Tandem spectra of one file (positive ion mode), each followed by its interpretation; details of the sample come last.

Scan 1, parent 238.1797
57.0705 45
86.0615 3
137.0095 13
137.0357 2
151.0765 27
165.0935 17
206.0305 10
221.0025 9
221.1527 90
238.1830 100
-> Precursor loses NH3 to 221.1527. RT 14.8 min.

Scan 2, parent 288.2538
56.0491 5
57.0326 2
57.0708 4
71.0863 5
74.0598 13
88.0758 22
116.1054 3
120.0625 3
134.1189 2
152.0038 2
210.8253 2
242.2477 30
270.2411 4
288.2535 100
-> Best ion formula, uncertain: C16H34NO3+. A better scan would help confirm this. Confidence 0.77. RT 14.9 min.
Fragment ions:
- 56.0491 C3H6N+
- 57.0326 C3H5O+
- 57.0708 C4H9+
- 71.0863 C5H11+
- 74.0598 C3H8NO+
- 88.0758 C4H10NO+
- 242.2477 C15H32NO+ (loss of CH2O2)
- 288.2535 precursor

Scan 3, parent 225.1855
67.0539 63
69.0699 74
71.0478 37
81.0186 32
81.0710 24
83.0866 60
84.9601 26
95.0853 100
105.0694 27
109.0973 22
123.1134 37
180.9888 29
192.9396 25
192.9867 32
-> Ion formula C14H25O2+; adduct and structure open. RT 14.9 min.

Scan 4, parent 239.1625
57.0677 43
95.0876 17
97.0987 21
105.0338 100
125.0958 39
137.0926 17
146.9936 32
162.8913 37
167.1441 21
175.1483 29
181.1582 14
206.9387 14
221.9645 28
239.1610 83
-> Best ion formula, uncertain: C12H24NaO3+. A better scan would help confirm this. RT 15.0 min.

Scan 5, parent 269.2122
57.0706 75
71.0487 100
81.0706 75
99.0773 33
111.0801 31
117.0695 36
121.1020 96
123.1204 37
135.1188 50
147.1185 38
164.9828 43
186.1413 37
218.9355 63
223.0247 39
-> Ion formula C16H29O3+; adduct and structure open. RT 15.0 min.

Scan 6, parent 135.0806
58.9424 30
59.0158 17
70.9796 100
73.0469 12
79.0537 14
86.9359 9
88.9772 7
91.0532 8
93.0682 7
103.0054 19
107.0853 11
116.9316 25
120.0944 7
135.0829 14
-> Best ion formula, uncertain: C9H11O+. Much of the strong signal is not assigned to this ion. RT 15.0 min.

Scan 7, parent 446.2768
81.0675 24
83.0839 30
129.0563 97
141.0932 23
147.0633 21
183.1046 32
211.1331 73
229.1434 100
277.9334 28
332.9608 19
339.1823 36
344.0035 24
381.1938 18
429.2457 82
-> Best ion formula, uncertain: C22H40NO8+. RT 15.0 min.

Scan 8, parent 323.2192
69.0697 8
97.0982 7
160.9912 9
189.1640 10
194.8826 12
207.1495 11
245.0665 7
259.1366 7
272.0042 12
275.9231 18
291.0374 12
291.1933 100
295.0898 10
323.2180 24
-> Precursor loses CH4O to 291.1933. RT 15.0 min.

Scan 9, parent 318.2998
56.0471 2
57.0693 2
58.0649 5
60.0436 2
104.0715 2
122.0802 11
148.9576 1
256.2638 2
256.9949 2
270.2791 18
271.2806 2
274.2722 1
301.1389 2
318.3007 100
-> Best ion formula, uncertain: C18H40NO3+. A better scan would help confirm this. Confidence 0.78. RT 15.0 min.
Fragment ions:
- 57.0693 C4H9+
- 58.0649 C3H8N+
- 60.0436 C2H6NO+
- 104.0715 C4H10NO2+
- 256.2638 C16H34NO+ (loss of C2H6O2)
- 270.2791 C17H36NO+ (loss of CH4O2)
- 318.3007 precursor

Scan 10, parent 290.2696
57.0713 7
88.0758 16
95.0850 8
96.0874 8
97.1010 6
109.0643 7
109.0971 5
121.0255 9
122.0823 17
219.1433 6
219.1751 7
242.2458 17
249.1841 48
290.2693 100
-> Best ion formula, uncertain: C16H36NO3+. A better scan would help confirm this. RT 15.0 min.

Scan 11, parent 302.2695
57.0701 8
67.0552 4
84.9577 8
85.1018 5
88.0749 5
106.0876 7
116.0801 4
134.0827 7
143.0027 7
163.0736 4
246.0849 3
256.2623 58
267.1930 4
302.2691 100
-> Ion formula C17H36NO3+; adduct and structure open. A better scan would help confirm this. RT 15.1 min.

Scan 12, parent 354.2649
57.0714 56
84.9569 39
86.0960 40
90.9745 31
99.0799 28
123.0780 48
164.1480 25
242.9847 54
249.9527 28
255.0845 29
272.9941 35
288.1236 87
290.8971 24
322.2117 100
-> Best ion formula, uncertain: C20H36NO4+. Much of the strong signal is not assigned to this ion. RT 15.1 min.

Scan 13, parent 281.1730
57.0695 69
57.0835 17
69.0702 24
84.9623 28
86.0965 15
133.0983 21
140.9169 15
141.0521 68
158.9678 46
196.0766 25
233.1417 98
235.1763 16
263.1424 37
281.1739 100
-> Unknown. RT 15.1 min.

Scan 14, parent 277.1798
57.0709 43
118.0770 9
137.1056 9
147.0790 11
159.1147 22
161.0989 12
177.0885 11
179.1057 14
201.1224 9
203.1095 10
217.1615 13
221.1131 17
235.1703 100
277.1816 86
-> Best ion formula, uncertain: C17H25O3+. A better scan would help confirm this. Confidence 0.79. RT 15.1 min.
Fragment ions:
- 57.0709 C4H9+
- 235.1703 C15H23O2+ (loss of C2H2O)
- 277.1816 precursor

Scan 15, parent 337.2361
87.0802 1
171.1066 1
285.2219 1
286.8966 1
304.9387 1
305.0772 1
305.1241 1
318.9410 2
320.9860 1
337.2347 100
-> Ion formula C18H34NaO4+; adduct and structure open. Another ion of the same compound would help confirm this. RT 15.1 min.

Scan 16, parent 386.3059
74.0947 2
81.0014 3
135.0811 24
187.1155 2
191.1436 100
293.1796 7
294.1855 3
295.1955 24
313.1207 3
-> [M+NH4]+ of C25H36O2; best candidate, uncertain: 2,2'-Methylenebis(6-tert-butyl-4-ethylphenol), CCc1cc(Cc2cc(CC)cc(C(C)(C)C)c2O)c(O)c(C(C)(C)C)c1. A better scan would help confirm this. Confidence 0.50. RT 15.2 min.
Fragment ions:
- 135.0811 C9H11O+
- 191.1436 C13H19O+ (loss of C12H21NO)
Possible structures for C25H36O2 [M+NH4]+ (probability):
- 2,2'-Methylenebis(6-tert-butyl-4-ethylphenol), CCc1cc(Cc2cc(CC)cc(C(C)(C)C)c2O)c(O)c(C(C)(C)C)c1 (0.50)
- Cc1cc(C(C)(C)C)c(O)c(C)c1Cc1c(C)cc(C(C)(C)C)c(O)c1C (0.14)
- not listed (0.36)

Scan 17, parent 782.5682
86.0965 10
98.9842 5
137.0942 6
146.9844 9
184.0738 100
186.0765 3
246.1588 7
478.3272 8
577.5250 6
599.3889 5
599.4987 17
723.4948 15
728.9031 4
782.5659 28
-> Best ion formula, uncertain: C42H82NNaO8P+. Likely class: Glycerophospholipids. Confidence 0.87. RT 15.2 min.
Fragment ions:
- 86.0965 C5H12N+
- 137.0942 C7H14NaO+
- 146.9844 C4H4O4P+
- 478.3272 C22H50NNaO6P+
- 723.4948 C39H73NaO8P+ (loss of C3H9N)
- 782.5659 precursor

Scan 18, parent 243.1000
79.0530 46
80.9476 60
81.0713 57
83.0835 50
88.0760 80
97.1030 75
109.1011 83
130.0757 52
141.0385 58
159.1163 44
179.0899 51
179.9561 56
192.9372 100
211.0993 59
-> Not annotated. RT 15.2 min.

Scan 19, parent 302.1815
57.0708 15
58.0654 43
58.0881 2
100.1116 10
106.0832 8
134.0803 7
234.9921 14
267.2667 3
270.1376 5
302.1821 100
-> Unknown. RT 15.2 min.

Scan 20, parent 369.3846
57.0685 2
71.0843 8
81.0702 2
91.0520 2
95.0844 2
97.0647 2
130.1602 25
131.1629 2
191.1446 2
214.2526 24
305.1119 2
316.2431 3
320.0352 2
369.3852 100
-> Ion formula C23H49N2O+; adduct and structure open. A better scan would help confirm this. Confidence 0.92. RT 15.2 min.
Fragment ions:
- 81.0702 C6H9+
- 97.0647 C6H9O+
- 130.1602 C8H20N+
- 214.2526 C14H32N+ (loss of C9H17NO)
- 369.3852 precursor
Possible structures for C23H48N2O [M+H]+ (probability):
- Stearamidopropyl dimethylamine, CCCCCCCCCCCCCCCCCC(=O)NCCCN(C)C (0.06)
- 1-octyl-3-tetradecylurea, CCCCCCCCCCCCCCNC(=O)NCCCCCCCC (0.04)
- not listed (0.90)

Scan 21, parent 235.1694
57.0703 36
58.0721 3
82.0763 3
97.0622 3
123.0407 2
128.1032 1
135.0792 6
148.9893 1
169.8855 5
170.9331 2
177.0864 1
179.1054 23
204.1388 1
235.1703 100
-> Likely formula C15H22O2 ([M+H]+, ion C15H23O2+). A better scan would help confirm this. Confidence 0.84. RT 15.3 min.
Fragment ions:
- 57.0703 C4H9+ (loss of C11H14O2)
- 235.1703 precursor
Possible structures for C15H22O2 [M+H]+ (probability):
- 3,5-Ditert-butyl-4-hydroxybenzaldehyde, CC(C)(C)c1cc(C=O)cc(C(C)(C)C)c1O (0.30)
- Petasol, C=C(C)C1CC2(C)C(=CC1=O)CCC(O)C2C (0.30)
- 3,5-Di-tert-butylsalicylaldehyde, CC(C)(C)c1cc(C=O)c(O)c(C(C)(C)C)c1 (0.05)
- not listed (0.35)

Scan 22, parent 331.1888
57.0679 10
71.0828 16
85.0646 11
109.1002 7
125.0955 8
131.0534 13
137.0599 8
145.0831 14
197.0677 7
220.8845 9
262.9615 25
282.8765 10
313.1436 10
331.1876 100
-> Best ion formula, uncertain: C18H28NaO4+. RT 15.3 min.

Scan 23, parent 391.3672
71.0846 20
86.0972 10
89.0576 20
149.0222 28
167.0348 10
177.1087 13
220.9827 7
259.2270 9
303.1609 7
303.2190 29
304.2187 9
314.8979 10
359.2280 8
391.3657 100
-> Ion formula C23H48N2NaO+; adduct and structure open. Another ion of the same compound would help confirm this. RT 15.3 min.

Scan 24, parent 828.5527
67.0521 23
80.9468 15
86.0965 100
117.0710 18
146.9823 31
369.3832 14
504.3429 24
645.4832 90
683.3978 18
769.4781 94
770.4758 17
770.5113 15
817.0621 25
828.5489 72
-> Likely formula C46H80NO8P ([M+Na]+, ion C46H80NNaO8P+). Likely class: Glycerophospholipids. Confidence 0.74. RT 15.3 min.
Fragment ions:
- 86.0965 C5H12N+
- 117.0710 C9H9+
- 146.9823 C2H5NaO4P+
- 504.3429 C24H52NNaO6P+
- 769.4781 C43H71NaO8P+ (loss of C3H9N)
- 770.4758 C42H70NNaO8P+ (loss of C4H10)
- 828.5489 precursor

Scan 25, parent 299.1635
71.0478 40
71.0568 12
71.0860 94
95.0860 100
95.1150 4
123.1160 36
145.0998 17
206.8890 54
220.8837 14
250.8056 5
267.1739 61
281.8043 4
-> Not annotated. RT 15.4 min.

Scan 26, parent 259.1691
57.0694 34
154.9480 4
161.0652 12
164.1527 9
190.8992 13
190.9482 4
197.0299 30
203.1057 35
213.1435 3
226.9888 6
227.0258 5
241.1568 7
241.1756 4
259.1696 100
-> Precursor loses C4H8 to 203.1057. RT 15.4 min.

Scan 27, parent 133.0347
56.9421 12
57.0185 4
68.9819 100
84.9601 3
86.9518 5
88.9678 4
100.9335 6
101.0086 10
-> Reads as magnesium adduct ion (MgC3H9O4+). Confidence 0.74. RT 15.4 min.

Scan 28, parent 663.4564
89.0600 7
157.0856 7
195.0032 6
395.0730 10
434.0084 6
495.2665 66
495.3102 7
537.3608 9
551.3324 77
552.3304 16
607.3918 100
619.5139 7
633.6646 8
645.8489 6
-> Likely Tris(2,4-di-tert-butylphenyl)phosphate, CC(C)(C)c1ccc(OP(=O)(Oc2ccc(C(C)(C)C)cc2C(C)(C)C)Oc2ccc(C(C)(C)C)cc2C(C)(C)C)c(C(C)(C)C)c1 (C42H63O4P, [M+H]+). A better scan would help confirm this. Confidence 0.72. RT 15.5 min.
Fragment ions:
- 495.2665 C30H40O4P+ (loss of C12H24)
- 607.3918 C38H56O4P+ (loss of C4H8)
Possible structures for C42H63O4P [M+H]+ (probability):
- Tris(2,4-di-tert-butylphenyl)phosphate, CC(C)(C)c1ccc(OP(=O)(Oc2ccc(C(C)(C)C)cc2C(C)(C)C)Oc2ccc(C(C)(C)C)cc2C(C)(C)C)c(C(C)(C)C)c1 (0.72)
- tris(3,5-ditert-butylphenyl) phosphate, CC(C)(C)c1cc(OP(=O)(Oc2cc(C(C)(C)C)cc(C(C)(C)C)c2)Oc2cc(C(C)(C)C)cc(C(C)(C)C)c2)cc(C(C)(C)C)c1 (0.04)
- not listed (0.24)

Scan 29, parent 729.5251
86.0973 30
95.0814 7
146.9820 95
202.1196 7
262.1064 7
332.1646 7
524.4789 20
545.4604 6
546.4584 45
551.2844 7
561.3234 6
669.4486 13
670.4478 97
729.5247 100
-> Best ion formula, uncertain: C38H76NNaO8P+. Likely class: Glycerophospholipids. The selected precursor is its M+1 isotope peak. Confidence 0.77. RT 15.5 min.

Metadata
Source: Mus musculus
Mass spectrometer: 6545 Q-TOF LC/MS
Study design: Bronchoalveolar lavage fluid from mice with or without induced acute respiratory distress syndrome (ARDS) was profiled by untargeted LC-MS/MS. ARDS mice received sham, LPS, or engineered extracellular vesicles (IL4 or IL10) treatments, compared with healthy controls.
Sample: latitude and longitude as deposited: 40.00 N, 83.02 W; extract: chloroform-methanol-water (1:3:1); material: bronchoalveolar lavage fluid; health: healthy; treatment: no ARDS, untreated
Project: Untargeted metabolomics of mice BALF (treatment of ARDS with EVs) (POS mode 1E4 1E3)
